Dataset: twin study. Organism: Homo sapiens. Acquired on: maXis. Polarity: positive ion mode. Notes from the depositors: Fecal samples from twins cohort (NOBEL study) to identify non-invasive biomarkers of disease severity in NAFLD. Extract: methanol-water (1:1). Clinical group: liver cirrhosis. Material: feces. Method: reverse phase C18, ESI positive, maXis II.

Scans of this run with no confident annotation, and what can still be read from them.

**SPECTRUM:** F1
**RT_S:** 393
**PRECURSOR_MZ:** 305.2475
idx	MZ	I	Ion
1	305.2470	999	C20H33O2+ (precursor)
2	288.2404	91
3	287.2372	467	C20H31O+
4	269.2256	114	C20H29+
5	259.2437	28
6	249.1833	91	C16H25O2+
7	236.1720	32
8	235.1700	249
9	232.2165	38
10	231.2100	85	C17H27+
11	231.1759	45
12	229.1908	36
13	217.1920	29
14	217.1537	52
15	209.1526	71	C13H21O2+
16	195.1368	107	C12H19O2+
17	191.1765	66
18	189.1645	29
19	187.1467	28	C14H19+
20	181.1204	95
21	177.1638	104	C13H21+
22	175.1466	57	C13H19+
23	167.1082	36
24	163.1469	136	C12H19+
25	161.1319	100	C12H17+
26	149.1314	87	C11H17+
27	147.1178	46
28	135.1161	74	C10H15+
29	133.0991	27
30	123.1149	64
31	121.1009	80	C9H13+
32	119.0817	29
33	109.1015	57	C8H13+
34	97.1021	55
35	95.0873	46
36	81.0720	34
//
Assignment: Likely formula C20H32O2 ([M+H]+, ion C20H33O2+).
Ranked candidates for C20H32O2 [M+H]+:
  CC=C1CCCC2(C)C1CCC2C(C)CC1CC(C)C(=O)O1 (5%)
  C=C1CCCC2(C)C1CCC2C(C)CCC1CC(C)C(=O)O1 (5%)
  other (90%)

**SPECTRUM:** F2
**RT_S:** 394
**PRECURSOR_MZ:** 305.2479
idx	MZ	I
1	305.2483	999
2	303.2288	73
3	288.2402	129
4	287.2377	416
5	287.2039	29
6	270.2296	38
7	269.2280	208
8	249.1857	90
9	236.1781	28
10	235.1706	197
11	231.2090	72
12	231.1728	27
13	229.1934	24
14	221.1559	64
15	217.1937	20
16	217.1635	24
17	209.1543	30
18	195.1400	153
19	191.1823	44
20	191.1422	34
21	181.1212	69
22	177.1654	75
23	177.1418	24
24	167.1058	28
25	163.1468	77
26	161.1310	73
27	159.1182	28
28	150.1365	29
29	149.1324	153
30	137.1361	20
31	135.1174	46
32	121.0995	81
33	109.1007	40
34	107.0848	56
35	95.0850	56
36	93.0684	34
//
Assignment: The ion is C20H33O2+. A better scan would help confirm this.

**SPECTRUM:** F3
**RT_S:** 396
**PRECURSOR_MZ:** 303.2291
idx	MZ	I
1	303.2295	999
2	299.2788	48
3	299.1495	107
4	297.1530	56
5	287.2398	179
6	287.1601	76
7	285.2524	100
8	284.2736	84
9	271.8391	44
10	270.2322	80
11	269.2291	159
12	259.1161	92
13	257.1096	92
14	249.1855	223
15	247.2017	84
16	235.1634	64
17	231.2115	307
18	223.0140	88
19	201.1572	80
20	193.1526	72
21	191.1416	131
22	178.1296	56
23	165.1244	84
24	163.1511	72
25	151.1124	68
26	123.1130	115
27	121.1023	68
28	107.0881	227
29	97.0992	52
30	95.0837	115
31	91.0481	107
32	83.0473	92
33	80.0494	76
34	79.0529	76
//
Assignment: Ion formula probably C18H32NaO2+. A better scan would help confirm this.

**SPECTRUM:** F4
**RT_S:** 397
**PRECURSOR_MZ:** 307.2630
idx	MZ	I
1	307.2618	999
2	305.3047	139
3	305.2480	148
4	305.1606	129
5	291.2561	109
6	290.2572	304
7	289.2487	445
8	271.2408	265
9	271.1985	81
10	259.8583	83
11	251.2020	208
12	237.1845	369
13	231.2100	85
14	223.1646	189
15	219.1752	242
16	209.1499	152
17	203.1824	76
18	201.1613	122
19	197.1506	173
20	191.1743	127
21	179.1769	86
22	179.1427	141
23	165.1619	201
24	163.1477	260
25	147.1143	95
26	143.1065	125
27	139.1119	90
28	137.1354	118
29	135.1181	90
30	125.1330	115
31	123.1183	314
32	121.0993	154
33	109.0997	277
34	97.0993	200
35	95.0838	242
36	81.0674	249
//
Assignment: The ion is C20H35O2+. A better scan would help confirm this.

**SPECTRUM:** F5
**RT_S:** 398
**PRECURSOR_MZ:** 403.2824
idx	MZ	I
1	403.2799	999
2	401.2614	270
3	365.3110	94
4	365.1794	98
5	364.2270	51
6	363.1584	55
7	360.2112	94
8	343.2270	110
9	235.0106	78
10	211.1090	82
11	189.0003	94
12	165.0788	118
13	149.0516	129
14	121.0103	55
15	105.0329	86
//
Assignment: Ion formula probably C23H40NaO4+. A better scan would help confirm this.

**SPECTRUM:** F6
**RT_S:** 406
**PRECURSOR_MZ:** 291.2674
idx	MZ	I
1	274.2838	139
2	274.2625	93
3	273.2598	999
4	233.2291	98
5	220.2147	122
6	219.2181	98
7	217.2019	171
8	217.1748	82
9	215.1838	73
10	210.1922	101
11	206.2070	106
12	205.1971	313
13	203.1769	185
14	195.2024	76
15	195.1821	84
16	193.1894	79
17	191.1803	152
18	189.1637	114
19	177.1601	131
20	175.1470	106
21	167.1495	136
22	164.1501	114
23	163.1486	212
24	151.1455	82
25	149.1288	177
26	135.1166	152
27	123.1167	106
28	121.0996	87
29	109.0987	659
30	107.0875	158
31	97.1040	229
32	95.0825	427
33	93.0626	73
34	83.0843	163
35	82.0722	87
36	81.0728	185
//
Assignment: The ion is C20H35O+. Some main peaks are unassigned, so the spectrum may be mixed.

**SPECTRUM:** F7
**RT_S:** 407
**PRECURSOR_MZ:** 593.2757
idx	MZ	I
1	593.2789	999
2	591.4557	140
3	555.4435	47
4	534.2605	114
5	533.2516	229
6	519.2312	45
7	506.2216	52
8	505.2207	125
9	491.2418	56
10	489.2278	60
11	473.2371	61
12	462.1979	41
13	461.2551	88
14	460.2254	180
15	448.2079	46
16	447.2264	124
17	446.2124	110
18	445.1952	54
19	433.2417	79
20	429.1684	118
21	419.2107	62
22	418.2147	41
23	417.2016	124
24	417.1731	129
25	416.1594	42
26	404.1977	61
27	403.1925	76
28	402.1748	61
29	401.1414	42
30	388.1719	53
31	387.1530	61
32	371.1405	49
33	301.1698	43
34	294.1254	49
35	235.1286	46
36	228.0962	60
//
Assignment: Mass differences fit C2H4O2 to 533.2516.

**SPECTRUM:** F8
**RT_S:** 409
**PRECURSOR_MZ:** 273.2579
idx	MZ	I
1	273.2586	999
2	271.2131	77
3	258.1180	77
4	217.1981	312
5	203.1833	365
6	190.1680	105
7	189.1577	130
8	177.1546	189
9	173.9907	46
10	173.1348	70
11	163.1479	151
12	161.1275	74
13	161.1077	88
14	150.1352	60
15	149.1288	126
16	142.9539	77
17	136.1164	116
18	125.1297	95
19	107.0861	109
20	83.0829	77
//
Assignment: Ion formula probably C20H33+. Some main peaks are unassigned, so the spectrum may be mixed.

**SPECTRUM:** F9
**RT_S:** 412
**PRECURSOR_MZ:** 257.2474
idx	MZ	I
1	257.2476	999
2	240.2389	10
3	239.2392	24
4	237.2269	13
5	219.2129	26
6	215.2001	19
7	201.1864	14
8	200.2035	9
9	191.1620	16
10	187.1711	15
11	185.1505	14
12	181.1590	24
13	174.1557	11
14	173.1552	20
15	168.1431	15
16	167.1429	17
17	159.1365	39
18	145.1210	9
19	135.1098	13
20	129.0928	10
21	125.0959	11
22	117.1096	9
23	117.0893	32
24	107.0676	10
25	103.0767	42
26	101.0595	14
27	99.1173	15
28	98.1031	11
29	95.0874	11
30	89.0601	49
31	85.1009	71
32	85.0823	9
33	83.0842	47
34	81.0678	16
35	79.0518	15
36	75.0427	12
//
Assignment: The ion is C16H33O2+.

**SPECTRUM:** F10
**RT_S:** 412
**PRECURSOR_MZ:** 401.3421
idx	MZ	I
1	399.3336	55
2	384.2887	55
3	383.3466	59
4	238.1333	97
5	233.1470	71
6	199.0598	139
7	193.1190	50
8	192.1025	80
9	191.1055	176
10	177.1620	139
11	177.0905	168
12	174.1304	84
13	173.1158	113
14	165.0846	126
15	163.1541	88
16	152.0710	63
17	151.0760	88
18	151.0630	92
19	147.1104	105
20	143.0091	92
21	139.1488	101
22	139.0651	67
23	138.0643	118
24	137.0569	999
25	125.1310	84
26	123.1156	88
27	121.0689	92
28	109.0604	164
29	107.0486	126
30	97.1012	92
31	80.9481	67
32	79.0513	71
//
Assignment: The ion is C27H45O2+. A better scan would help confirm this. Some main peaks are unassigned, so the spectrum may be mixed.

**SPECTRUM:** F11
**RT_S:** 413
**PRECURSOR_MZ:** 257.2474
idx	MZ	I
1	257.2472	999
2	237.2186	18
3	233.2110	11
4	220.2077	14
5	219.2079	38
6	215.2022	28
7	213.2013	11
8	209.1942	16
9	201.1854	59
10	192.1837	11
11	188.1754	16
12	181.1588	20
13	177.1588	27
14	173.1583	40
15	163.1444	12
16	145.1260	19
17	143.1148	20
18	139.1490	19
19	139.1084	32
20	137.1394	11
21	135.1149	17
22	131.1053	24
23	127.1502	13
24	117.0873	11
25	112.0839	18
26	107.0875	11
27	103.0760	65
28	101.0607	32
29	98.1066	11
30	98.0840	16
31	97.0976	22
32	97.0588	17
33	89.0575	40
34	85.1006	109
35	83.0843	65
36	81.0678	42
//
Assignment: The ion is C16H33O2+.

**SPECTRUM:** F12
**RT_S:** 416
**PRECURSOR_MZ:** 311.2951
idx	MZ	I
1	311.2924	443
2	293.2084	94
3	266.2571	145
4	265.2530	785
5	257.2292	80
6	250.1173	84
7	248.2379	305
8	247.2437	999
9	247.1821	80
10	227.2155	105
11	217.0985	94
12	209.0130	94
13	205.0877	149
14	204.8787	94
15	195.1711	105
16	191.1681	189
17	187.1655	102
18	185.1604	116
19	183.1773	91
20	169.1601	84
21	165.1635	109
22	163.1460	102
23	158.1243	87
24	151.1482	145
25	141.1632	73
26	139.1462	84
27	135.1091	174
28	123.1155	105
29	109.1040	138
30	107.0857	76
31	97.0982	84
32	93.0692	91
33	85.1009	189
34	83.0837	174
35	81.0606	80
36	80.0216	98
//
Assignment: The ion is C20H39O2+.

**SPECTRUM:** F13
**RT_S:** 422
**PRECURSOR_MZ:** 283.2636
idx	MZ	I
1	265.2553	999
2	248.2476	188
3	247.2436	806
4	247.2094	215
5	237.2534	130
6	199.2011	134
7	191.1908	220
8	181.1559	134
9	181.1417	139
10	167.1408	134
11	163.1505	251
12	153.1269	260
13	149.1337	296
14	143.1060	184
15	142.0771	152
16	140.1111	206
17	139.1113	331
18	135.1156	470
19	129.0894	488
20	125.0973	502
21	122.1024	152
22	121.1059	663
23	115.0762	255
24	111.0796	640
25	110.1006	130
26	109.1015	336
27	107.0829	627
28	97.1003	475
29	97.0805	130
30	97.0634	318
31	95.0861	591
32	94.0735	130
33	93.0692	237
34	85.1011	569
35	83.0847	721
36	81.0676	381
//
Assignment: The ion is C18H35O2+.

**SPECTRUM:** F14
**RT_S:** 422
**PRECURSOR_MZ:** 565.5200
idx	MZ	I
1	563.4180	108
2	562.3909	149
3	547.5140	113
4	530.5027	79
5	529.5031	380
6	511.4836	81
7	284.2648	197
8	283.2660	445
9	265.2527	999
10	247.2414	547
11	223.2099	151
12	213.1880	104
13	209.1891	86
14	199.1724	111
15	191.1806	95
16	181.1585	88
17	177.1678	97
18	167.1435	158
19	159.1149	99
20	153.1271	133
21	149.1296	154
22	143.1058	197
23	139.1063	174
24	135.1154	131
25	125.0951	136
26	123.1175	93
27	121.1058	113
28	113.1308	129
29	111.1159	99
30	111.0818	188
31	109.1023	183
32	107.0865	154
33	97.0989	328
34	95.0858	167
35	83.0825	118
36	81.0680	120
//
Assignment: The ion is C36H69O4+. A better scan would help confirm this.

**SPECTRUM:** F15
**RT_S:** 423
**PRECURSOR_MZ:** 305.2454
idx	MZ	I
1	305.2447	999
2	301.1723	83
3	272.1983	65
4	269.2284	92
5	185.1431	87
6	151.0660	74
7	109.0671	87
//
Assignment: The ion is C18H34NaO2+. This ion alone may not settle the call.
